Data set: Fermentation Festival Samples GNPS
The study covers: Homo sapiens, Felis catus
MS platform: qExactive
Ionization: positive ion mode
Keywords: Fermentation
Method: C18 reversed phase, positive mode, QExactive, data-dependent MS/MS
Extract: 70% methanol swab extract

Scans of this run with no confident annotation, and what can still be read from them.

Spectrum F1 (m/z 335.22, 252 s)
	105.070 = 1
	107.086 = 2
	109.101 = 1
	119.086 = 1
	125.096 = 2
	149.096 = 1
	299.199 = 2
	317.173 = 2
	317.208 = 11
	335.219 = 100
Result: By mass alone: 149.096 C10H13O+, 125.096 C8H13O+, 119.086 C9H11+, 109.101 C8H13+, 107.086 C8H11+, 105.070 C8H9+.

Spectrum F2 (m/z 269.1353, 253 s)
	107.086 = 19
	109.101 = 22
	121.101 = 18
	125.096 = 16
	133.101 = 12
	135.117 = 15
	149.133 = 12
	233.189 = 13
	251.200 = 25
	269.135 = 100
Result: By mass alone: 133.101 C10H13+, 125.096 C8H13O+, 109.101 C8H13+, 107.086 C8H11+.

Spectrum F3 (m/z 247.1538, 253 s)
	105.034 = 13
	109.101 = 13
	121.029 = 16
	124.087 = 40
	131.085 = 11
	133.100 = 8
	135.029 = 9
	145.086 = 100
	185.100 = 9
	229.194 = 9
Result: By mass alone: 145.086 C7H13O3+, 124.087 C6H10N3+, 109.101 C8H13+.

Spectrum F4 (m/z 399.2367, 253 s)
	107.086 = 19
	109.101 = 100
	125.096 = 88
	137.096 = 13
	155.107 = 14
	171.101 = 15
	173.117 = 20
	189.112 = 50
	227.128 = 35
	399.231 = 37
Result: By mass alone: 173.117 C9H17O3+, 171.101 C9H15O3+, 155.107 C9H15O2+, 137.096 C9H13O+, 125.096 C8H13O+, 109.101 C8H13+, 107.086 C8H11+.

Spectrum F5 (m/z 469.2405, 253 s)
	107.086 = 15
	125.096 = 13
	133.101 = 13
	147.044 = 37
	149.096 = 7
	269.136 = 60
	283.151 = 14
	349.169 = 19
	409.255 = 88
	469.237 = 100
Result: By mass alone: 149.096 C10H13O+, 133.101 C10H13+, 125.096 C8H13O+, 107.086 C8H11+.

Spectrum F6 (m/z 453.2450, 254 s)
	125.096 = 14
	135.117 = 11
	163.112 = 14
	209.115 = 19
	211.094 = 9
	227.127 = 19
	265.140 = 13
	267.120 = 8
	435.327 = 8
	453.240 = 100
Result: The ion at 227.127 would be the monomer if this is a proton-bound dimer. By mass alone: 163.112 C11H15O+, 135.117 C10H15+, 125.096 C8H13O+.

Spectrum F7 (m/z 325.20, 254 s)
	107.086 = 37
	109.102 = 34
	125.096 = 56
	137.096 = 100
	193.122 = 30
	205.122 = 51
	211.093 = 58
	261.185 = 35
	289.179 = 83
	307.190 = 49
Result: By mass alone: 137.096 C9H13O+, 125.096 C8H13O+, 109.102 C8H13+, 107.086 C8H11+.

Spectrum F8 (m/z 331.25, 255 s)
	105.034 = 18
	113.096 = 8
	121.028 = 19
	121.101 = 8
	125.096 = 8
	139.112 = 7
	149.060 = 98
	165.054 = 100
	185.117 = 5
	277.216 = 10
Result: By mass alone: 139.112 C9H15O+, 125.096 C8H13O+, 113.096 C7H13O+.

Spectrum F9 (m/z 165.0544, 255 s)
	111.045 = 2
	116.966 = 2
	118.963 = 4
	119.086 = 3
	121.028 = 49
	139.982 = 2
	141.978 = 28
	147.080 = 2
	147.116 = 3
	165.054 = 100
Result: Unassigned.

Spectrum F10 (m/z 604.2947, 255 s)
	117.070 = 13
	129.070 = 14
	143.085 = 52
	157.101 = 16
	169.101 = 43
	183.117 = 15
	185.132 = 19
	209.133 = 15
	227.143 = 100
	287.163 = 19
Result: By mass alone: 169.101 C13H13+, 157.101 C12H13+, 143.085 C11H11+, 129.070 C10H9+, 117.070 C9H9+.

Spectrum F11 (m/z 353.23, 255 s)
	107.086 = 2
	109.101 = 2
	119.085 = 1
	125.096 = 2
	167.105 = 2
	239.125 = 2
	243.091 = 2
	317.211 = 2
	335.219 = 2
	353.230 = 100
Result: By mass alone: 125.096 C8H13O+, 119.085 C9H11+, 109.101 C8H13+, 107.086 C8H11+.

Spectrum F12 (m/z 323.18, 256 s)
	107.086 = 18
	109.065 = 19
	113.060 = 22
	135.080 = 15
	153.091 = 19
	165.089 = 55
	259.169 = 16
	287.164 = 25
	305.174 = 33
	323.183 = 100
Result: By mass alone: 135.080 C9H11O+, 113.060 C6H9O2+, 109.065 C7H9O+, 107.086 C8H11+.

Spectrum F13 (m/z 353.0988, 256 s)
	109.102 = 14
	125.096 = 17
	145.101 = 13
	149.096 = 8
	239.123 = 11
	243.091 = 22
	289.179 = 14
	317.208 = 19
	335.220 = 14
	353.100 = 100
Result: By mass alone: 145.101 C11H13+, 125.096 C8H13O+, 109.102 C8H13+.

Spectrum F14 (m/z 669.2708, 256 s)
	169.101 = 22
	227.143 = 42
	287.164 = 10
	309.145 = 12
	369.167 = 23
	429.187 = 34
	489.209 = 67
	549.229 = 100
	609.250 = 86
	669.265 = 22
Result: By mass alone: 169.101 C13H13+.

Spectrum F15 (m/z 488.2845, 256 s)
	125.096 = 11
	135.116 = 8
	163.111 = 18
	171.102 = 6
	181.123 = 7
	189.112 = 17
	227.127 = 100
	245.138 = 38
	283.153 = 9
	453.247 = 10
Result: By mass alone: 171.102 C9H15O3+, 163.111 C11H15O+, 135.116 C10H15+, 125.096 C8H13O+.

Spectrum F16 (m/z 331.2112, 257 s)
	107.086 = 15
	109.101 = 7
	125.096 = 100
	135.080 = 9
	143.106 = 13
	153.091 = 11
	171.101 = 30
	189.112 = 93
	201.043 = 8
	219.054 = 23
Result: By mass alone: 171.101 C9H15O3+, 143.106 C8H15O2+, 125.096 C8H13O+, 109.101 C8H13+, 107.086 C8H11+.

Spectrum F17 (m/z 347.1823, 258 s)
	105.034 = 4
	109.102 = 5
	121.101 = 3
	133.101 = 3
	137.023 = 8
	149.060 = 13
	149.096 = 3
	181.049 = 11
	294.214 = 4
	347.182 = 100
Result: By mass alone: 133.101 C10H13+, 109.102 C8H13+.

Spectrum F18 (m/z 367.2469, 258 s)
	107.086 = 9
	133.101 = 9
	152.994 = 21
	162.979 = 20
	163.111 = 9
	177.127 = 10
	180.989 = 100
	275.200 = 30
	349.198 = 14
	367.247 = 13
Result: By mass alone: 133.101 C10H13+, 107.086 C8H11+.

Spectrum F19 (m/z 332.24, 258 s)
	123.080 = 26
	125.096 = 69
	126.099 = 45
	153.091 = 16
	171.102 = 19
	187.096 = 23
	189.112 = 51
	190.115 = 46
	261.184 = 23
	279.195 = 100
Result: By mass alone: 125.096 C8H13O+, 123.080 C8H11O+.

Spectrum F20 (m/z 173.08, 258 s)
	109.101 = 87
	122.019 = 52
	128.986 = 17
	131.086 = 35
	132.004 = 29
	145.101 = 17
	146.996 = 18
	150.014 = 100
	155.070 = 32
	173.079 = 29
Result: By mass alone: 155.070 C8H11O3+.

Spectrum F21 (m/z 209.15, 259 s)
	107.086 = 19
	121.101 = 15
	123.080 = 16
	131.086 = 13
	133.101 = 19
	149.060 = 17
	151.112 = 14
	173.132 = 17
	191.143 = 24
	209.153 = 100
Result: No annotation.

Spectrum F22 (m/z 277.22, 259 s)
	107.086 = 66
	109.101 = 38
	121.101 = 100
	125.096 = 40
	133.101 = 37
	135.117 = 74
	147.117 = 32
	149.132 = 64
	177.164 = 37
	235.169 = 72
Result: Unknown.

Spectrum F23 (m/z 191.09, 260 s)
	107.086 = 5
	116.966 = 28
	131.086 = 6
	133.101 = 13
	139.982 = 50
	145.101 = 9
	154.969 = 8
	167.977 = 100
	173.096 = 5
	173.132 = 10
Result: By mass alone: 145.101 C11H13+, 133.101 C10H13+, 131.086 C10H11+.

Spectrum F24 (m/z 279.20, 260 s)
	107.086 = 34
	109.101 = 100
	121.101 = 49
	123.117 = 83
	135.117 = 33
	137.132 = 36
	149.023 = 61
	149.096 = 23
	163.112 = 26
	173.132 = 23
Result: Not annotated.

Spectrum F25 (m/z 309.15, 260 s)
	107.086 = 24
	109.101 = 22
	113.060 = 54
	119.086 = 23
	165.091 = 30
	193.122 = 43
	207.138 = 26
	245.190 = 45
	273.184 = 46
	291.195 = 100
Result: By mass alone: 119.086 C9H11+, 113.060 C6H9O2+, 109.101 C8H13+, 107.086 C8H11+.

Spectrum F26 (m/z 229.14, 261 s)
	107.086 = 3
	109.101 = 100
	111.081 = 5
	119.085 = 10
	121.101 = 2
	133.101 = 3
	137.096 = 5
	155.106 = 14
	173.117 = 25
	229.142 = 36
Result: By mass alone: 173.117 C9H17O3+.

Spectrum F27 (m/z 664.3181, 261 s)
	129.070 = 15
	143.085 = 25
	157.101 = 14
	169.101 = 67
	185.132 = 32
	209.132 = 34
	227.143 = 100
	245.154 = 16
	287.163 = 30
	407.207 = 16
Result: By mass alone: 169.101 C13H13+, 157.101 C12H13+, 143.085 C11H11+, 129.070 C10H9+.

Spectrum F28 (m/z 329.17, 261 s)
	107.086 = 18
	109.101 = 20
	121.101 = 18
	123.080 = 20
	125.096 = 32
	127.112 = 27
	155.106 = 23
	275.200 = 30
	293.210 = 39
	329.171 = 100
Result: By mass alone: 127.112 C8H15O+, 125.096 C8H13O+, 123.080 C8H11O+, 109.101 C8H13+, 107.086 C8H11+.

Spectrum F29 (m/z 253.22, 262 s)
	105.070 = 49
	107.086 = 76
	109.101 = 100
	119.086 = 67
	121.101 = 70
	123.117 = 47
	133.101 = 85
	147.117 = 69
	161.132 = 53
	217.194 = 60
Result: No annotation.

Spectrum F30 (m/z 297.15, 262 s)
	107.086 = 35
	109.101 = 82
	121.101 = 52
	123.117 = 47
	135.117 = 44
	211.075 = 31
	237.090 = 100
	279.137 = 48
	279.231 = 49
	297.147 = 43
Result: By mass alone: 135.117 C10H15+, 123.117 C9H15+, 109.101 C8H13+, 107.086 C8H11+.
